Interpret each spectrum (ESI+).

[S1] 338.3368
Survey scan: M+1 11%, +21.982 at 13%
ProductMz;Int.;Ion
338.3369;69;C22H44NO+ precursor
321.3036;20;
309.8118;9;
303.3008;56;C22H39+ (loss of H2O + NH3)
263.9152;9;
237.7352;9;
205.0520;9;
183.9765;9;
157.9889;9;
152.1837;9;
150.1318;29;
139.1100;83;C9H15O+
125.1301;47;C9H17+
123.1149;52;C9H15+
62.9801;100;
55.0539;50;C4H7+
45.9778;53;
43.0537;57;C3H7+
Result: Best ion formula, uncertain: C22H44NO+. A better scan would help confirm this. (p = 0.81). tR 20.2 min. Energy setting: 20.

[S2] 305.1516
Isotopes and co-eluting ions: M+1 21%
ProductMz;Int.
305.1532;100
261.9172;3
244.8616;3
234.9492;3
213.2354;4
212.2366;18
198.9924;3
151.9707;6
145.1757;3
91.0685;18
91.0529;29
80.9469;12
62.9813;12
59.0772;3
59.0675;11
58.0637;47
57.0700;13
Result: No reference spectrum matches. Formula: undetermined. Fragments with one fitting formula: 58.0637 C3H8N+, 57.0700 C4H9+. tR 20.2 min. Energy setting: 20.

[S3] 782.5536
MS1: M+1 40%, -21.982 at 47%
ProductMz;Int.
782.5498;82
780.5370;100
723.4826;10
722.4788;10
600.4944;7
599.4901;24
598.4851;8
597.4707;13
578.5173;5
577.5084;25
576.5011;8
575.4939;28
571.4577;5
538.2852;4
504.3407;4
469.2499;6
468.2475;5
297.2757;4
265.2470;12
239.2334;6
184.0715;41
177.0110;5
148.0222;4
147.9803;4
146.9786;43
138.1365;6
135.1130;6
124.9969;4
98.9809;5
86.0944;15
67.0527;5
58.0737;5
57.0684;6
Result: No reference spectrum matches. Formula: undetermined. Precursor loses C3H9N to 723.4826. Fragments with one fitting formula: 86.0944 C5H12N+, 57.0684 C4H9+. tR 20.2 min. Energy setting: 20.

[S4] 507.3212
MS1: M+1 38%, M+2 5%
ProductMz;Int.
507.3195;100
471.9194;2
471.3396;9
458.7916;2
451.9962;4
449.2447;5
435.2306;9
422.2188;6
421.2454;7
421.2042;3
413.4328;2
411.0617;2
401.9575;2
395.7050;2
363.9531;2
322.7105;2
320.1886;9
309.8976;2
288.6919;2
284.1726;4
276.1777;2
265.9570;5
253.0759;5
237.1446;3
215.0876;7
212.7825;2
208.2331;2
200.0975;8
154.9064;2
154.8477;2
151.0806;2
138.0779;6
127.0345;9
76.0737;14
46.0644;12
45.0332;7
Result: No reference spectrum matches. Formula: undetermined. Fragments with one fitting formula: 76.0737 C3H10NO+, 46.0644 C2H8N+, 45.0332 C2H5O+. tR 20.2 min. Energy setting: 20.

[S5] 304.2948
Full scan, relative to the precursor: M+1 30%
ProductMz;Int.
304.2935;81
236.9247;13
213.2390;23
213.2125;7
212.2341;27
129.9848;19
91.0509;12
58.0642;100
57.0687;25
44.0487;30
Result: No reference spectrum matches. Formula candidates: C21H38N+ (42% of fragment height); C16H38N3O2+ (52% of fragment height). Fragments with one fitting formula: 58.0642 C3H8N+, 57.0687 C4H9+, 44.0487 C2H6N+. tR 20.3 min. Energy setting: 20.

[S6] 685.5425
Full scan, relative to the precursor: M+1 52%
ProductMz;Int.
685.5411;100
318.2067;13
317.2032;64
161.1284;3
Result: Best ion formula, uncertain: C45H74NaO3+. tR 20.3 min. Energy setting: 20.

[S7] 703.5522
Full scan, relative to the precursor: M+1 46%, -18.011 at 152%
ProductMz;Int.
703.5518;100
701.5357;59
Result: Best ion formula, uncertain: C45H76NaO4+. Another ion of the same compound would help confirm this. tR 20.3 min. Energy setting: 20.

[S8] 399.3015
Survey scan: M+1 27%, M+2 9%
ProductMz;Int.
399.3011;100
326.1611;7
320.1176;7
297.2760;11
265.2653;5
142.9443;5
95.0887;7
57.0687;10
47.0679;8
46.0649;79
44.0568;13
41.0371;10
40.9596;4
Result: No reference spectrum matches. Formula: undetermined. Fragments with one fitting formula: 57.0687 C4H9+, 46.0649 C2H8N+, 41.0371 C3H5+. tR 20.4 min. Energy setting: 20.

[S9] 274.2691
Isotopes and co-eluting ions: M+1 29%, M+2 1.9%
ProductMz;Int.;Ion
274.2695;100;C16H36NO2+ precursor
260.9693;2;
256.2601;33;C16H34NO+ (loss of H2O)
255.2480;8;
243.9181;2;
238.7419;2;
213.9372;2;
201.8730;2;
194.9701;2;
160.8286;2;
158.0047;2;
121.0033;2;
119.9028;2;
106.0859;9;C4H12NO2+
72.0553;2;
70.9389;2;
59.9721;2;
57.0686;28;C4H9+
49.0038;2;
46.0635;7;C2H8N+
44.0487;21;C2H6N+
43.0537;19;C3H7+
42.0328;11;C2H4N+
41.0380;9;C3H5+
Result: Ion formula C16H36NO2+; adduct and structure open. A better scan would help confirm this. (p = 0.93). tR 20.4 min. Energy setting: 20.
Candidates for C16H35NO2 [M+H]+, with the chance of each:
0.23 Lauryldiethanolamine, CCCCCCCCCCCCN(CCO)CCO
0.06 14-(2-hydroxyethylamino)tetradecan-1-ol, OCCCCCCCCCCCCCCNCCO
0.71 other

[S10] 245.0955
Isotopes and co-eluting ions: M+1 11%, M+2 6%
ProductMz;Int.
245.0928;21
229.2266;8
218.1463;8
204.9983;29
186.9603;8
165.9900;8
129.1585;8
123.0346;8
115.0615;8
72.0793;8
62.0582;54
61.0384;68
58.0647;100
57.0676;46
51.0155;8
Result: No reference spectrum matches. Formula: undetermined. Fragments with one fitting formula: 72.0793 C4H10N+, 62.0582 C2H8NO+, 58.0647 C3H8N+. tR 20.4 min. Energy setting: 20.

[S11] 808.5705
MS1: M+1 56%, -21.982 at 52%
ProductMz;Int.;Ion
808.5730;100;C44H84NNaO8P+ precursor
806.8639;14;
806.5542;40;
806.4666;12;
781.5507;8;
780.5372;12;
776.8170;9;
749.4934;12;
748.4867;9;
747.5547;13;
704.0597;9;
628.5481;9;
627.5158;22;
626.5085;31;
625.5060;37;
624.5655;10;
624.4963;19;
623.4932;10;
604.5283;13;
603.5206;19;
602.5042;14;
601.5068;9;
469.2631;12;C23H43NaO6P+
466.2414;14;
443.2507;14;
320.6784;17;
315.1906;13;
309.2757;11;
243.2093;10;
191.1764;14;
184.0709;80;
153.1277;16;C10H17O+
147.9826;17;
146.9797;85;C2H5NaO4P+
143.0815;10;
108.0874;9;
Result: Best ion formula, uncertain: C44H84NNaO8P+. Another ion of the same compound would help confirm this. (p = 0.69). tR 20.4 min. Energy setting: 20.

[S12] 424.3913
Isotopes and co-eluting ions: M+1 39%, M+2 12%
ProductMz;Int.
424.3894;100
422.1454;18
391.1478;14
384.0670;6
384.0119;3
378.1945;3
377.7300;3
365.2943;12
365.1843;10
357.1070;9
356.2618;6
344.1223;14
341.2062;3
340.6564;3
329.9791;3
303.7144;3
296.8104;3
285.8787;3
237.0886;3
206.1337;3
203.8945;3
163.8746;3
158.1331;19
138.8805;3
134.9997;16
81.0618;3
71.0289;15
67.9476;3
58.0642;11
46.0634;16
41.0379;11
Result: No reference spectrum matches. Formula: undetermined. Fragments with one fitting formula: 58.0642 C3H8N+, 46.0634 C2H8N+, 41.0379 C3H5+. tR 20.5 min. Energy setting: 20.

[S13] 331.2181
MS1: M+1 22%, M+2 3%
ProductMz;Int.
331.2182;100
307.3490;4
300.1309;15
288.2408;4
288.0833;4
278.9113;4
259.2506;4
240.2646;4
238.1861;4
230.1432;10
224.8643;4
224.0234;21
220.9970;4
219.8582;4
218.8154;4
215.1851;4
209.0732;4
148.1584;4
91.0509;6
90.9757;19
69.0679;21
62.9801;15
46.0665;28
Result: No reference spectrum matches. Formula: undetermined. Fragments with one fitting formula: 69.0679 C5H9+, 46.0665 C2H8N+. tR 20.5 min. Energy setting: 20.

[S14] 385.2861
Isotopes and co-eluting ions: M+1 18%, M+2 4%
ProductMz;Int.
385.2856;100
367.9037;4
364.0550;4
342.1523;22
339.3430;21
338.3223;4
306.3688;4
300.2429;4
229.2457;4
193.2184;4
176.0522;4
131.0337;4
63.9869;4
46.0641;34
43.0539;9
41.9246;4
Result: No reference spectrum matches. Formula: undetermined. Fragments with one fitting formula: 46.0641 C2H8N+, 43.0539 C3H7+. tR 20.5 min. Energy setting: 20.

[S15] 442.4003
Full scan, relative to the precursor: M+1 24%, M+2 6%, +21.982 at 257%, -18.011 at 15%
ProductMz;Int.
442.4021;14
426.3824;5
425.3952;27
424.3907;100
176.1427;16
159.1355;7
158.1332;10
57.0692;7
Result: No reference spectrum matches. Formula candidates: C30H52NO+ (67% of fragment height). The first would be C30H51NO as [M+H]+. Assuming C30H52NO+: main product ions: 424.3907 C30H50N+, 176.1427 C12H18N+, 57.0692 C4H9+. Precursor loses H2O to 424.3907. tR 20.6 min. Energy setting: 20.

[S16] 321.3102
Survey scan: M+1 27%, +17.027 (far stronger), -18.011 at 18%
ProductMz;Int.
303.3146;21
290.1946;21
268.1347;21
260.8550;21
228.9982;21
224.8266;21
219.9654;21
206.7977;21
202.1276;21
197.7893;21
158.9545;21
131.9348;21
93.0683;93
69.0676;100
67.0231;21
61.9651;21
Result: Best ion formula, uncertain: C22H41O+. Another ion of the same compound would help confirm this. tR 20.8 min. Energy setting: 20.

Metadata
Species: Homo sapiens
Instrument: Bruker TIMS tof MS
Preparation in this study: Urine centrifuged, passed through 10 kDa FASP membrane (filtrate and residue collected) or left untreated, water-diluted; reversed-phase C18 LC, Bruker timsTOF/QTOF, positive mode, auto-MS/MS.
Extract: untreated raw urine
Material: urine
Sample metadata: factor: Metabolite peak Area; sample source: Urine; chromatography: Reversed phase; Bruker Intensity Solo 1.8 C18-2 (2.1 × 100 mm 1.8 μm 90 Å)
Study: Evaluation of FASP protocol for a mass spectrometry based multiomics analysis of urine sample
